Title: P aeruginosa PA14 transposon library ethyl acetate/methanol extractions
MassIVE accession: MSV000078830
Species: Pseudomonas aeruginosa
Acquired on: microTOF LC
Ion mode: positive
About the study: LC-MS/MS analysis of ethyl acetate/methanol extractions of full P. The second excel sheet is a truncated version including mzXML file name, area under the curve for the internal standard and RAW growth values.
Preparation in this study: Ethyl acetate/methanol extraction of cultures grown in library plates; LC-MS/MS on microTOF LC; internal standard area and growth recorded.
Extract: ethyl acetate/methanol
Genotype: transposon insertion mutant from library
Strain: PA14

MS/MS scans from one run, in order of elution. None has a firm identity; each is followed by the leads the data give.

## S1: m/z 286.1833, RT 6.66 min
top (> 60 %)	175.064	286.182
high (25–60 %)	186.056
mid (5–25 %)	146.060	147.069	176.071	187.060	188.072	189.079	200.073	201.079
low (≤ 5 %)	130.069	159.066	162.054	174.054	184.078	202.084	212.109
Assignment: Probably not a sample metabolite as such: calcium adduct ion, CaC15H29NNa+.

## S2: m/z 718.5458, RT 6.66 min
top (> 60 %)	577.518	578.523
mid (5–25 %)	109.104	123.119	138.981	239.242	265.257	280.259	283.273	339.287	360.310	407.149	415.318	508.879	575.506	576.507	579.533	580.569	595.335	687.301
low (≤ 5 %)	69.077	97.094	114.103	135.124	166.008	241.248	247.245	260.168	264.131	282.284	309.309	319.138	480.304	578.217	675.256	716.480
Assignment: The ion is C39H77NO8P+. Likely class: Glycerophospholipids. A better scan would help confirm this.
Peak assignments: m/z 123.119 C9H15+; m/z 339.287 C21H39O3+; m/z 360.310 C20H42NO4+; m/z 575.506 C37H67O4+; m/z 576.507 C33H71NO4P+; m/z 577.518 C37H69O4+; m/z 578.523 C33H73NO4P+; m/z 580.569 C37H74NO3+

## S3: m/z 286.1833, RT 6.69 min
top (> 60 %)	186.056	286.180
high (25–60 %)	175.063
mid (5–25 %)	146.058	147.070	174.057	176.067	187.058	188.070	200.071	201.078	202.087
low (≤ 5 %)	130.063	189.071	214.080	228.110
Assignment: Probably not a sample metabolite as such: calcium adduct ion, CaC15H29NNa+.

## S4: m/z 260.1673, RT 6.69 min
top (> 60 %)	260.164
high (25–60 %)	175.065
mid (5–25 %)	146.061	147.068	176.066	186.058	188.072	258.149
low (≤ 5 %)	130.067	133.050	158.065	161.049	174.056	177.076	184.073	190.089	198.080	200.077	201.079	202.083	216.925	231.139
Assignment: C16H22NO2+; most likely C16H21NO2 as [M+H]+. No structure assigned.
Peak assignments: m/z 130.067 C9H8N+; m/z 146.061 C9H8NO+; m/z 174.056 C10H8NO2+; m/z 188.072 C11H10NO2+; m/z 260.164 C16H22NO2+ (precursor)
Possible structures for C16H21NO2 [M+H]+ (probability): 2-heptyl-3-hydroxy-4(1H)-Quinolone, CCCCCCCc1nc2ccccc2c(O)c1O: 38%; other: 62%

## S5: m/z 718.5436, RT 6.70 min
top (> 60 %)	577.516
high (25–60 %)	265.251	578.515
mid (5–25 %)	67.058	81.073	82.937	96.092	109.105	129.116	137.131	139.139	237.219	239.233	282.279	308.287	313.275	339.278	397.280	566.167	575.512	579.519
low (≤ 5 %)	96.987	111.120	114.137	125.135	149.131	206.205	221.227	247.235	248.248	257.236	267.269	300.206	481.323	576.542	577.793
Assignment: Probably PE 34:1, C39H76NO8P, as [M+H]+.
Peak assignments: m/z 137.131 C10H17+; m/z 237.219 C16H29O+; m/z 265.251 C18H33O+; m/z 267.269 C18H35O+; m/z 282.279 C18H36NO+; m/z 313.275 C19H37O3+; m/z 577.516 C37H69O4+; m/z 578.515 C36H68NO4+

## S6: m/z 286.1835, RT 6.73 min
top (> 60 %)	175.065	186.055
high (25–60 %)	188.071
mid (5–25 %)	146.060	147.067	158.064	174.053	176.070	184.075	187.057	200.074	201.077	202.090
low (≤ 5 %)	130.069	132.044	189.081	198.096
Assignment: Probably not a sample metabolite as such: calcium adduct ion, CaC15H29NNa+.

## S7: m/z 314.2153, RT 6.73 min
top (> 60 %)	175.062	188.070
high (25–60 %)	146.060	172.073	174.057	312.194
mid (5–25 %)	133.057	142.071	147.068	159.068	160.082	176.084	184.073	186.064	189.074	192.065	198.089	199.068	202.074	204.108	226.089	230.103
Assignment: Ion formula probably C20H28NO2+. A better scan would help confirm this.

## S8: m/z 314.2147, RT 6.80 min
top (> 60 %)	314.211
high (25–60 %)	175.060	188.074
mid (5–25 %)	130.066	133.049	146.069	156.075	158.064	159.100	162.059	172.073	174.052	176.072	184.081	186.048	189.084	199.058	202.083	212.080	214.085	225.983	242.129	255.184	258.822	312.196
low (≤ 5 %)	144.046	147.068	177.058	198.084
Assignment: Ion formula probably C20H28NO2+. A better scan would help confirm this.

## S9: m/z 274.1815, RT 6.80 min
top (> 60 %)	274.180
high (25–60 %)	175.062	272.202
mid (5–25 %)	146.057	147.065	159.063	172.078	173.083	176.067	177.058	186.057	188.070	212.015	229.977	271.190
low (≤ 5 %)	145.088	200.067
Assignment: Ion formula probably C17H24NO2+. A better scan would help confirm this.

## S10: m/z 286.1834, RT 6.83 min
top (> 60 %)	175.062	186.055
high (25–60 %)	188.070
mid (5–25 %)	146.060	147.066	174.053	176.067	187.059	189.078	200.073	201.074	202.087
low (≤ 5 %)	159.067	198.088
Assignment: Probably not a sample metabolite as such: calcium adduct ion, CaC15H29NNa+.

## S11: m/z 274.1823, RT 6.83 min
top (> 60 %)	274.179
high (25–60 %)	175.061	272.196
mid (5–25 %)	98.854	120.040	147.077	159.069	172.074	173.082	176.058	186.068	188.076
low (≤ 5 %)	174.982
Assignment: C17H24NO2+; most likely C17H23NO2 as [M+H]+. No structure assigned. Likely class: Quinolines and derivatives.
Peak assignments: m/z 172.074 C11H10NO+; m/z 274.179 C17H24NO2+ (precursor)
Possible structures for C17H23NO2 [M+H]+ (probability): 1-hydroxy-2-octylquinolin-4-one, CCCCCCCCc1cc(=O)c2ccccc2n1O: 11%; 3-hydroxy-2-octyl-1H-quinolin-4-one, CCCCCCCCc1nc2ccccc2c(O)c1O (in silico): 11%; 2-heptyl-1-methoxy-4(1H)-quinolinone, CCCCCCCc1cc(=O)c2ccccc2n1OC: 7%; CCCCCCCc1[nH]c2ccccc2c(=O)c1OC (in silico): 3%; other: 68%

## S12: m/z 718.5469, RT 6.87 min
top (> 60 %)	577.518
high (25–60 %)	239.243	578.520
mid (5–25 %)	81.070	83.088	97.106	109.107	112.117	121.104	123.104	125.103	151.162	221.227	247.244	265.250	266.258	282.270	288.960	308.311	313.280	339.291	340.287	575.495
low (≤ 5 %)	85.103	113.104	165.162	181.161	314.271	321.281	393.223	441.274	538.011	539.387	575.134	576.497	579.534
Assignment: Ion formula probably C39H77NO8P+. A better scan would help confirm this.
Peak assignments: m/z 81.070 C6H9+; m/z 85.103 C6H13+; m/z 165.162 C12H21+; m/z 221.227 C16H29+; m/z 247.244 C18H31+; m/z 265.250 C18H33O+; m/z 314.271 C18H36NO3+; m/z 339.291 C21H39O3+; m/z 340.287 C20H38NO3+; m/z 577.518 C37H69O4+; m/z 579.534 C37H71O4+

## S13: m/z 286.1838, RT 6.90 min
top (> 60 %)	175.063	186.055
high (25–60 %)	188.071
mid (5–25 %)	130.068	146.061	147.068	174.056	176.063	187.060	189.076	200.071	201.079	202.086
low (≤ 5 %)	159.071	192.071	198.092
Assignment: Probably not a sample metabolite as such: calcium adduct ion, CaC15H29NNa+.

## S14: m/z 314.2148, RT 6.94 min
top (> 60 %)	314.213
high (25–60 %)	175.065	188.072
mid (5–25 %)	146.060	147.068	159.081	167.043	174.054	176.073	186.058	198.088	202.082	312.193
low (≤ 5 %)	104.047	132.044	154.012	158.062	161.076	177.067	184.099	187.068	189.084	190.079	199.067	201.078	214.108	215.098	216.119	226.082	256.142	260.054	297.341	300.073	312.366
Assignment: Reads as metal adduct ion.

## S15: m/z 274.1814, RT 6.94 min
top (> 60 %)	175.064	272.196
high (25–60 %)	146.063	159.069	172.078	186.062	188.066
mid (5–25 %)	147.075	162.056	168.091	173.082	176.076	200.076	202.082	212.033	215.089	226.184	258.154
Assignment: Ion formula probably C17H24NO2+.

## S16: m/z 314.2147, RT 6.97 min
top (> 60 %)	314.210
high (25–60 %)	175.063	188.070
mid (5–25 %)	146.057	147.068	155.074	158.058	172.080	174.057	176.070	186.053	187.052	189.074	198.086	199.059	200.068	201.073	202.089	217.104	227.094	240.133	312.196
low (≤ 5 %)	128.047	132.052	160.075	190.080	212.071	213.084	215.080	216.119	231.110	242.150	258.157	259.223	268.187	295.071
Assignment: Reads as metal adduct ion.
